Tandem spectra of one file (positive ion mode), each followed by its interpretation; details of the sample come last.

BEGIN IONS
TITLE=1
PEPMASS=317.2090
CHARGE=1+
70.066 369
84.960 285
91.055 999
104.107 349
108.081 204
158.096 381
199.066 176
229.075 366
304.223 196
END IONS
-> Low-mass fragments fit 108.081 C7H10N+, 104.107 C5H14NO+, 91.055 C7H7+, 70.066 C4H8N+. Often a marker: 104.107 (choline), 91.055 (benzyl or tropylium), 70.066 (proline immonium); isomers are possible. No confident formula. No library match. tR 3.1 min.

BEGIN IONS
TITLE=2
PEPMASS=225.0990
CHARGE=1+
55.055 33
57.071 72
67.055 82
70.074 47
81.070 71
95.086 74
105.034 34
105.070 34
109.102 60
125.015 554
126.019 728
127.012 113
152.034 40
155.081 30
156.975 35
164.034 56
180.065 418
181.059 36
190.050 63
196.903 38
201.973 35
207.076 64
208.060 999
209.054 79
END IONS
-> Low-mass fragments fit 109.102 C8H13+, 95.086 C7H11+, 81.070 C6H9+, 67.055 C5H7+, 57.071 C4H9+. No confident formula. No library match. tR 3.0 min.

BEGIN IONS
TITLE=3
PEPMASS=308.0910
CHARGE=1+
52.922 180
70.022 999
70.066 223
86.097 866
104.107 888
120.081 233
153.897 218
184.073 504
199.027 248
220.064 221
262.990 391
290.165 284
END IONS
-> Low-mass fragments fit 104.107 C5H14NO+, 86.097 C5H12N+, 70.066 C4H8N+. Often a marker: 104.107 (choline), 70.066 (proline immonium); isomers are possible. No confident formula. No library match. tR 3.2 min.

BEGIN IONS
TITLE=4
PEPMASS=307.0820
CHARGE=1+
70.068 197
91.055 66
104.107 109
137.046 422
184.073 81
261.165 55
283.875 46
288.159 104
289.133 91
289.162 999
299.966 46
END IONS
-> Low-mass fragments fit 104.107 C5H14NO+, 91.055 C7H7+. No confident formula. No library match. tR 3.2 min.

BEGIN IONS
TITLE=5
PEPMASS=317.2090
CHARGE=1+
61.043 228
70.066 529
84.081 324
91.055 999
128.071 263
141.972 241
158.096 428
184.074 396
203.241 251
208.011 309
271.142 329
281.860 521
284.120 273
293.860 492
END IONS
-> Low-mass fragments fit 91.055 C7H7+, 84.081 C5H10N+, 70.066 C4H8N+. Often a marker: 91.055 (benzyl or tropylium), 84.081 (lysine or pipecolate immonium), 70.066 (proline immonium); isomers are possible. No confident formula. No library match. tR 3.1 min.

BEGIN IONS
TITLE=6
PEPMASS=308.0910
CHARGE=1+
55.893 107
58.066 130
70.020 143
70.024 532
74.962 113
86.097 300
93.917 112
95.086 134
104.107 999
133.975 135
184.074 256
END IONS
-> Ion formula probably C17H11N5Na+. A better scan would help confirm this. Much of the strong signal is not assigned to this ion. tR 3.2 min.

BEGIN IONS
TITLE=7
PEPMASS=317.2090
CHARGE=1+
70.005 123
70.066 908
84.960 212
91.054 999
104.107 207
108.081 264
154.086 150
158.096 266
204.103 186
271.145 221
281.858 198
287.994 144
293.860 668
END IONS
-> Low-mass fragments fit 104.107 C5H14NO+, 91.054 C7H7+, 70.066 C4H8N+. Often a marker: 104.107 (choline), 91.054 (benzyl or tropylium), 70.066 (proline immonium); isomers are possible. No confident formula. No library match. tR 3.2 min.

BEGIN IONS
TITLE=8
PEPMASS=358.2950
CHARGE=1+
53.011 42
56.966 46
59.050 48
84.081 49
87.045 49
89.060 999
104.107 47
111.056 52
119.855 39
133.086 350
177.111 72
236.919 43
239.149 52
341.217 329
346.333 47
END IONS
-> Ion formula probably C20H40NO4+. (p = 0.81). tR 3.1 min.
Peak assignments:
- 59.050: C3H7O+
- 84.081: C5H10N+
- 87.045: C4H7O2+
- 104.107: C5H14NO+

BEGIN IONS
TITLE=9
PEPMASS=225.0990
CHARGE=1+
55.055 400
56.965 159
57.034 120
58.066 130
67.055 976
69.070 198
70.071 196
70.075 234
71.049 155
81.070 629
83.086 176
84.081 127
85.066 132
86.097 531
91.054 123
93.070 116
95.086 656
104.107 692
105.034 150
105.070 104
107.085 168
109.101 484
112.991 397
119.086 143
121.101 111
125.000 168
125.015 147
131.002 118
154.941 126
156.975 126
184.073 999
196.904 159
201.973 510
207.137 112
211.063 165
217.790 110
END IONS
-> Neutral losses: C2H8NO4P to 84.081. Low-mass fragments fit 119.086 C9H11+, 109.101 C8H13+, 105.070 C8H9+, 104.107 C5H14NO+, 95.086 C7H11+, 93.070 C7H9+, 91.054 C7H7+, 86.097 C5H12N+, 84.081 C5H10N+, 83.086 C6H11+, 81.070 C6H9+, 69.070 C5H9+, 67.055 C5H7+, 58.066 C3H8N+, 57.034 C3H5O+, 55.055 C4H7+. Often a marker: 104.107 (choline); isomers are possible. Ranked ion formulas (unconfirmed): C9H13N4O3+ (score 0.11, explains 71%). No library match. tR 3.2 min.

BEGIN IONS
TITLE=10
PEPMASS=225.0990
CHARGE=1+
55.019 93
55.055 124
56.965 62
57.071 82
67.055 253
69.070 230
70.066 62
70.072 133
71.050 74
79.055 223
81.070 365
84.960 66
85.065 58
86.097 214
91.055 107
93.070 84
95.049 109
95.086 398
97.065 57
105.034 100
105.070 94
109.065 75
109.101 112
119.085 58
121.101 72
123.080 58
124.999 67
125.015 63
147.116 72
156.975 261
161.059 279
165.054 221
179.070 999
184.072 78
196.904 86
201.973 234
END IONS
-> Probably not a sample metabolite as such: calcium adduct ion, CaC5H19N3O4+. (p = 0.58). tR 3.2 min.

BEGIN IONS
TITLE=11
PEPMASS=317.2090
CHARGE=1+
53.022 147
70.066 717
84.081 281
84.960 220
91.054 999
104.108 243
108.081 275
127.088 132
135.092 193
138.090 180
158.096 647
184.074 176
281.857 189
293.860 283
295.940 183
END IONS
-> Low-mass fragments fit 127.088 C6H11N2O+, 108.081 C7H10N+, 104.108 C5H14NO+, 91.054 C7H7+, 84.081 C5H10N+, 70.066 C4H8N+. Often a marker: 104.108 (choline), 91.054 (benzyl or tropylium), 84.081 (lysine or pipecolate immonium); isomers are possible. Ranked ion formulas (unconfirmed): C16H25N6O+ (score 0.09, explains 72%). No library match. tR 3.2 min.

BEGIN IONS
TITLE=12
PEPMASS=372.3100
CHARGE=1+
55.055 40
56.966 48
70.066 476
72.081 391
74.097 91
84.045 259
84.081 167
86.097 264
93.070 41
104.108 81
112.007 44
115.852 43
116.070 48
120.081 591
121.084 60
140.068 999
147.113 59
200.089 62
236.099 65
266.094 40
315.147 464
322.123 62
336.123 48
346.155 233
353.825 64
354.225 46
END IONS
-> Ion formula probably C21H42NO4+. A better scan would help confirm this. (p = 0.72). tR 3.2 min.
Peak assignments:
- 55.055: C4H7+
- 70.066: C4H8N+
- 72.081: C4H10N+
- 74.097: C4H12N+
- 84.045: C4H6NO+
- 84.081: C5H10N+
- 86.097: C5H12N+
- 93.070: C7H9+
- 104.108: C5H14NO+
- 116.070: C5H10NO2+
- 120.081: C8H10N+

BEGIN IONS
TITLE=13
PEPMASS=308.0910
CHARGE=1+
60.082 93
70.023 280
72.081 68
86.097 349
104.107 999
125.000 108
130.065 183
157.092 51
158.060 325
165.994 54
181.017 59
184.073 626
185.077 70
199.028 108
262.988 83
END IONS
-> Low-mass fragments fit 104.107 C5H14NO+, 86.097 C5H12N+, 72.081 C4H10N+, 60.082 C3H10N+. Often a marker: 104.107 (choline); isomers are possible. No confident formula. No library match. tR 3.1 min.

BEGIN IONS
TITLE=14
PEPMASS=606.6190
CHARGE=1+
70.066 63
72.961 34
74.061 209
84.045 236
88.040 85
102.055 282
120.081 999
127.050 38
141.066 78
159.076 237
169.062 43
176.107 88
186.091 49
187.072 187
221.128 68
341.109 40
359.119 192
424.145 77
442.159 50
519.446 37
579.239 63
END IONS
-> Low-mass fragments fit 102.055 C4H8NO2+, 88.040 C3H6NO2+, 84.045 C4H6NO+, 74.061 C3H8NO+, 70.066 C4H8N+. Often a marker: 84.045 (glutamate or glutamine fragment); isomers are possible. Ranked ion formulas (unconfirmed): C40H80NO2+ (score 0.41, explains 51%). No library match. tR 3.2 min.

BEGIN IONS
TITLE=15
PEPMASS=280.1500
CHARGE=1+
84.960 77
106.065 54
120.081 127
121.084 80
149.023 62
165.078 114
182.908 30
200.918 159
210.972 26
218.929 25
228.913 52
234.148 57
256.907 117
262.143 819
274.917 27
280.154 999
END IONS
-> Likely inorganic or metal-containing ion. A better scan would help confirm this. (p = 0.78). tR 3.0 min.

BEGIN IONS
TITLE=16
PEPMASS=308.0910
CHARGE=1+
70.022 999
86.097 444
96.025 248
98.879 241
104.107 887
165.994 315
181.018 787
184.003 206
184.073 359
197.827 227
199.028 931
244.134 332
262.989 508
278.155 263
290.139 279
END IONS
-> Low-mass fragments fit 104.107 C5H14NO+, 86.097 C5H12N+. Often a marker: 104.107 (choline); isomers are possible. No confident formula. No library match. tR 3.1 min.

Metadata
Instrument: Q Exactive
Preparation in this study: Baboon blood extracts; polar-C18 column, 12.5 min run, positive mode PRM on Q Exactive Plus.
Run type: pooled QC
Method: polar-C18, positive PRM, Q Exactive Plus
Study: Massive UTEP BB Pos PRM 04192019
